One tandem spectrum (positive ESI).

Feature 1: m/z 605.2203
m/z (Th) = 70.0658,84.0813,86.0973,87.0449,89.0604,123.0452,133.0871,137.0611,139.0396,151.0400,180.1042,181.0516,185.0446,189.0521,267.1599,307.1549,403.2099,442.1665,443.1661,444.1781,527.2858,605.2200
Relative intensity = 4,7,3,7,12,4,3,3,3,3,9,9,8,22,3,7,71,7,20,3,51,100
ion = -,-,-,C4H7O2+,C4H9O2+,C7H7O2+,-,C8H9O2+,-,C8H7O3+,-,-,C8H9O5+,C9H10NaO3+,C15H23O4+,C17H23O5+,-,-,C22H28NaO8+,-,-,C28H38NaO13+ precursor
Result: [M+Na]+ of C28H38O13; a weak lead is Tortoside B (Manglieside E), COc1cc(C2OCC(Cc3cc(OC)c(OC4OC(CO)C(O)C(O)C4O)c(OC)c3)C2CO)cc(OC)c1O or something close to it. Confidence 0.51. Observed at 2.4 min.

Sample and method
Organism or sample type: Homo sapiens
MS platform: Q Exactive
Preparation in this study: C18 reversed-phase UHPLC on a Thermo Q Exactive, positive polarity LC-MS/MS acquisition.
Method: C18 RP-UHPLC, positive mode, Q Exactive
Material: feces
Dataset: ONR HumanStudy
